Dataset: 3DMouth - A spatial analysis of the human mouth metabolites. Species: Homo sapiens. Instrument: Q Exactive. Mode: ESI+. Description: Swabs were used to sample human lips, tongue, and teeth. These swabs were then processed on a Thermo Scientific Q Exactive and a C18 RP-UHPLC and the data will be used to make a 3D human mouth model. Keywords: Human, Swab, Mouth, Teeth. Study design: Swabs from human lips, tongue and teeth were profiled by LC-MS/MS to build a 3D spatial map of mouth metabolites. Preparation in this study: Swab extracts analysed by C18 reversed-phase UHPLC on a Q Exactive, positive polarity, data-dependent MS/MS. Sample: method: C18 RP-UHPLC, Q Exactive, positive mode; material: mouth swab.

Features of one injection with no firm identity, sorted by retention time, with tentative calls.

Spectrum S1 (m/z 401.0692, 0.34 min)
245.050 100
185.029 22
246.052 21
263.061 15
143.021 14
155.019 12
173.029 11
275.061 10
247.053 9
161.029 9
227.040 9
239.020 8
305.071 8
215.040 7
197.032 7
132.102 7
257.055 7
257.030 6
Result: Formula: undetermined. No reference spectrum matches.

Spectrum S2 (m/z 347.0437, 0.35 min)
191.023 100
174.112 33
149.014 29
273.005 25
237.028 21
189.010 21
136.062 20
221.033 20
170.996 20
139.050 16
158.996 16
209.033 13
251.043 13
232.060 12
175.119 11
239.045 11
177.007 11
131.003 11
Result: By mass alone: 139.050 C6H7N2O2+. Formula: undetermined. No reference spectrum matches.

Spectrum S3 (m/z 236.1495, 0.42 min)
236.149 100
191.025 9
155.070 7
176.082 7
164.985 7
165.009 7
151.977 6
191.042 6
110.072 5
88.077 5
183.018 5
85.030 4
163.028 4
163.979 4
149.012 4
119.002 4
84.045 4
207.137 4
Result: By mass alone: 110.072 C5H8N3+. Formula: undetermined. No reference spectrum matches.

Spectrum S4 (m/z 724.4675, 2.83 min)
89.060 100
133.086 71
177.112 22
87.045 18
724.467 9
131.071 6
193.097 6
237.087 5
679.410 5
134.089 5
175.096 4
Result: Best ion formula, uncertain: C32H70NO16+. (p = 0.59).
Candidates for C32H66O16 [M+NH4]+, with the chance of each: OCCOCCOCCOCCOCCOCCOCCOCCCCOCCOCCOCCOCCOCCOCCOCCO (in silico) 11%; CCOCCOCCOCCOCCOCCOCCOCCOCCOCCOCCOCCOCCOCCOCCOCCO 4%; not listed 85%
Assigned peaks: 87.045: C4H7O2+; 89.060: C4H9O2+; 131.071: C6H11O3+; 175.096: C8H15O4+; 177.112: C8H17O4+; 679.410: C30H63O16+ (C2H7N lost); 724.467: C32H70NO16+ precursor

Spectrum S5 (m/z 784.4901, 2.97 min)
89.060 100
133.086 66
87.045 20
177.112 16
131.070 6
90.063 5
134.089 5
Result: Likely HO-PEG17-OH, OCCOCCOCCOCCOCCOCCOCCOCCOCCOCCOCCOCCOCCOCCOCCOCCOCCO (C34H70O18, [M+NH4]+). (p = 0.87).
Candidates for C34H70O18 [M+NH4]+, with the chance of each: HO-PEG17-OH, OCCOCCOCCOCCOCCOCCOCCOCCOCCOCCOCCOCCOCCOCCOCCOCCOCCO 87%; not listed 13%
Assigned peaks: 87.045: C4H7O2+; 89.060: C4H9O2+; 131.070: C6H11O3+; 177.112: C8H17O4+

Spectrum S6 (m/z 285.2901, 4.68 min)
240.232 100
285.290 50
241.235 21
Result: Likely N-[3-(Dimethylamino)propyl]dodecanamide, CCCCCCCCCCCC(=O)NCCCN(C)C or a close isomer (C17H36N2O, [M+H]+). (p = 0.90).
Candidates for C17H36N2O [M+H]+, with the chance of each: N-[3-(Dimethylamino)propyl]dodecanamide, CCCCCCCCCCCC(=O)NCCCN(C)C 90%; not listed 10%
Assigned peaks: 240.232: C15H30NO+ (C2H7N lost); 285.290: C17H37N2O+ precursor

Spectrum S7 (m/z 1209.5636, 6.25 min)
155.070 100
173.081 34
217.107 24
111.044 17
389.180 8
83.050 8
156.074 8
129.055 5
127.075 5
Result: By mass alone: 111.044 C6H7O2+, 83.050 C5H7O+. Formula: undetermined. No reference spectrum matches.
